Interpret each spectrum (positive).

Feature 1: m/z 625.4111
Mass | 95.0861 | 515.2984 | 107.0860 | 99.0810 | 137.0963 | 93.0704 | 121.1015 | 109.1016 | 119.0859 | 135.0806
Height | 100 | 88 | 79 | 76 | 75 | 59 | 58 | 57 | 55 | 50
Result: Small ions: 137.0963 C9H13O+, 135.0806 C9H11O+, 121.1015 C9H13+, 119.0859 C9H11+, 109.1016 C8H13+, 107.0860 C8H11+, 99.0810 C6H11O+, 95.0861 C7H11+, 93.0704 C7H9+. No formula scored well. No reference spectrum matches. It comes off at 769 s.

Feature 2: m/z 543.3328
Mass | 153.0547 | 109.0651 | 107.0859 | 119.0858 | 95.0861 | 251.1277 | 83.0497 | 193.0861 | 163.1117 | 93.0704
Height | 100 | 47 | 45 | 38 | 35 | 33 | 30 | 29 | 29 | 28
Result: Likely formula C32H46O7 ([M+H]+, ion C32H47O7+). (p = 0.76). It comes off at 770 s.
Fragment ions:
- 83.0497: C5H7O+
- 93.0704: C7H9+
- 95.0861: C7H11+
- 107.0859: C8H11+
- 109.0651: C7H9O+
- 119.0858: C9H11+
- 153.0547: C8H9O3+
- 163.1117: C11H15O+
- 193.0861: C11H13O3+
- 251.1277: C14H19O4+

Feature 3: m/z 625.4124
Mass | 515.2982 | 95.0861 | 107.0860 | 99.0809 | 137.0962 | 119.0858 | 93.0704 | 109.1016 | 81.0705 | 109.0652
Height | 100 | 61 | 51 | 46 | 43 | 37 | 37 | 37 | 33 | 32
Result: Small ions: 137.0962 C9H13O+, 119.0858 C9H11+, 109.1016 C8H13+, 109.0652 C7H9O+, 107.0860 C8H11+, 99.0809 C6H11O+, 95.0861 C7H11+, 93.0704 C7H9+, 81.0705 C6H9+. No formula scored well. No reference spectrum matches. It comes off at 771 s.

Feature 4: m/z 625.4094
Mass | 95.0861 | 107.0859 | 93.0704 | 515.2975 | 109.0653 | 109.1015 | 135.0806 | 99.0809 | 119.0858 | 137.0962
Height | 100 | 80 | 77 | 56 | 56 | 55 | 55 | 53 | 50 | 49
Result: Ranked ion formulas (unconfirmed): C38H57O7+ 0.65. If right, neutral C38H56O7, [M+H]+. Assuming C38H57O7+: fragment formulas: 137.0962 C9H13O+, 135.0806 C9H11O+, 119.0858 C9H11+, 109.1015 C8H13+, 109.0653 C7H9O+, 107.0859 C8H11+, 99.0809 C6H11O+, 95.0861 C7H11+, 93.0704 C7H9+. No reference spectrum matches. It comes off at 774 s.

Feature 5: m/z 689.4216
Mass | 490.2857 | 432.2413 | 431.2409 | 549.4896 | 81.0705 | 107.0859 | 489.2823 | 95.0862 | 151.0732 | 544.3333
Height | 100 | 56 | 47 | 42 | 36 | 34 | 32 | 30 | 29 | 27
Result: Small ions: 107.0859 C8H11+, 81.0705 C6H9+. No formula scored well. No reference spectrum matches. It comes off at 775 s.

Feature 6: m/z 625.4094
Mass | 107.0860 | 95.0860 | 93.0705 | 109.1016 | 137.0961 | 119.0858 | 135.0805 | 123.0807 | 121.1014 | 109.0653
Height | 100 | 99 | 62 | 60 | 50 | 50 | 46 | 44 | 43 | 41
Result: Small ions: 137.0961 C9H13O+, 135.0805 C9H11O+, 123.0807 C8H11O+, 121.1014 C9H13+, 119.0858 C9H11+, 109.1016 C8H13+, 109.0653 C7H9O+, 107.0860 C8H11+, 95.0860 C7H11+, 93.0705 C7H9+. No formula scored well. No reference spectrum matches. It comes off at 781 s.

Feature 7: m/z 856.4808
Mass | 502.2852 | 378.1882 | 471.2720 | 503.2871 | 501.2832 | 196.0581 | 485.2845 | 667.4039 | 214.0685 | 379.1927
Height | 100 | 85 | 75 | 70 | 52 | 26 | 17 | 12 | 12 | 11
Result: No formula scored well. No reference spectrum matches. It comes off at 782 s.

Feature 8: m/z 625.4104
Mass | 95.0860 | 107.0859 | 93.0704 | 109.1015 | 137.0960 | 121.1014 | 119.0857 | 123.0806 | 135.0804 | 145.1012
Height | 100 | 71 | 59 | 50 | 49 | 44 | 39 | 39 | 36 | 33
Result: Small ions: 145.1012 C11H13+, 137.0960 C9H13O+, 135.0804 C9H11O+, 123.0806 C8H11O+, 121.1014 C9H13+, 119.0857 C9H11+, 109.1015 C8H13+, 107.0859 C8H11+, 95.0860 C7H11+, 93.0704 C7H9+. No formula scored well. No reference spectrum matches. It comes off at 783 s.

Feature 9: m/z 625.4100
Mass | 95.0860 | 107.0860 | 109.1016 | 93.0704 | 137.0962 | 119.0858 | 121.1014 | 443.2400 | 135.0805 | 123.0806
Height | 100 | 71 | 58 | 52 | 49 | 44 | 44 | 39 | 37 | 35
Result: Small ions: 137.0962 C9H13O+, 135.0805 C9H11O+, 123.0806 C8H11O+, 121.1014 C9H13+, 119.0858 C9H11+, 109.1016 C8H13+, 107.0860 C8H11+, 95.0860 C7H11+, 93.0704 C7H9+. No formula scored well. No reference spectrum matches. It comes off at 784 s.

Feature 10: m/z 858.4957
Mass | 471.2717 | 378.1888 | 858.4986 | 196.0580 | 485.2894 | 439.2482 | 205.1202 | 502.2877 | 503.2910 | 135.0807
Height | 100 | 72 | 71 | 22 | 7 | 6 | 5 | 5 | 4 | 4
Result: Likely formula C45H73NO13 ([M+Na]+, ion C45H73NNaO13+). (p = 0.74). It comes off at 785 s.
Fragment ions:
- 196.0580: C7H11NNaO4+
- 205.1202: C11H18NaO2+
- 378.1888: C18H29NNaO6+
- 439.2482: C27H35O5+
- 471.2717: C26H40NaO6+
- 502.2877: C21H44NO12+
- 858.4986: precursor

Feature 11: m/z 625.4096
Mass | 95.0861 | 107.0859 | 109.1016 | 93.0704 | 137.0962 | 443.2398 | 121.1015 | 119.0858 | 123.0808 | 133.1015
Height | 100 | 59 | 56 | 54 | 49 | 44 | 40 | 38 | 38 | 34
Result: Ranked ion formulas (unconfirmed): C38H57O7+ 0.72. If right, neutral C38H56O7, [M+H]+. Assuming C38H57O7+: main product ions: 137.0962 C9H13O+, 133.1015 C10H13+, 123.0808 C8H11O+, 121.1015 C9H13+, 119.0858 C9H11+, 109.1016 C8H13+, 107.0859 C8H11+, 95.0861 C7H11+, 93.0704 C7H9+. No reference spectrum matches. It comes off at 785 s.

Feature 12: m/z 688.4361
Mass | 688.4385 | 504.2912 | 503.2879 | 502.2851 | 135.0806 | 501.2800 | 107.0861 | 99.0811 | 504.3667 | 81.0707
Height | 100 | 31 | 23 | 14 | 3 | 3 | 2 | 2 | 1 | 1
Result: Small ions: 135.0806 C9H11O+, 107.0861 C8H11+. No formula scored well. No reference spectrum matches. It comes off at 785 s.

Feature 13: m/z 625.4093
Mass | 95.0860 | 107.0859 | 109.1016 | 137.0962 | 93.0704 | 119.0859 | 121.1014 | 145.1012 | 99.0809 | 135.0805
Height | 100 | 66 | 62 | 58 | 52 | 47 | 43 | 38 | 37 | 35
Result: Ranked ion formulas (unconfirmed): C38H57O7+ 0.75. If right, neutral C38H56O7, [M+H]+. Assuming C38H57O7+: peaks explained: 145.1012 C11H13+, 137.0962 C9H13O+, 135.0805 C9H11O+, 121.1014 C9H13+, 119.0859 C9H11+, 109.1016 C8H13+, 107.0859 C8H11+, 99.0809 C6H11O+, 95.0860 C7H11+, 93.0704 C7H9+. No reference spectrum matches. It comes off at 787 s.

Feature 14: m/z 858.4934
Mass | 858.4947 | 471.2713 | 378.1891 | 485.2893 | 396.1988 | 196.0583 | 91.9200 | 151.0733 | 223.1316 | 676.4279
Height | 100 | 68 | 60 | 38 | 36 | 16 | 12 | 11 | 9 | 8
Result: Likely formula C45H73NO13 ([M+Na]+, ion C45H73NNaO13+). (p = 0.72). It comes off at 800 s.
Fragment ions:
- 151.0733: C7H12NaO2+
- 196.0583: C7H11NNaO4+
- 223.1316: C11H20NaO3+
- 378.1891: C18H29NNaO6+
- 471.2713: C26H40NaO6+
- 676.4279: C34H62NO12+ (loss of C11H11NaO)
- 858.4947: precursor

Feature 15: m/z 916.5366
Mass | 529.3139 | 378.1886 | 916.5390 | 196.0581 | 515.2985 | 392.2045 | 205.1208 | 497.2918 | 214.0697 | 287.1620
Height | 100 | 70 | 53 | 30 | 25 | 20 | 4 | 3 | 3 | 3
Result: Best ion formula, uncertain: C48H79NNaO14+. (p = 0.65). It comes off at 802 s.
Fragment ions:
- 196.0581: C7H11NNaO4+
- 205.1208: C11H18NaO2+
- 378.1886: C18H29NNaO6+
- 392.2045: C19H31NNaO6+
- 515.2985: C28H44NaO7+
- 529.3139: C29H46NaO7+
- 916.5390: precursor

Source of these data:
Source: Streptomyces scabiei
Acquired on: Q Exactive
Genotype: wild type
Extract: ethyl acetate
Strain: 87.22
Medium: modified YMS agar
Dataset: Streptomyces scabiei 87.22 MYMm/YMSm/OBA positive and negative ionization mode
Keywords: plant pathogen Streptomyces scabiei
MassIVE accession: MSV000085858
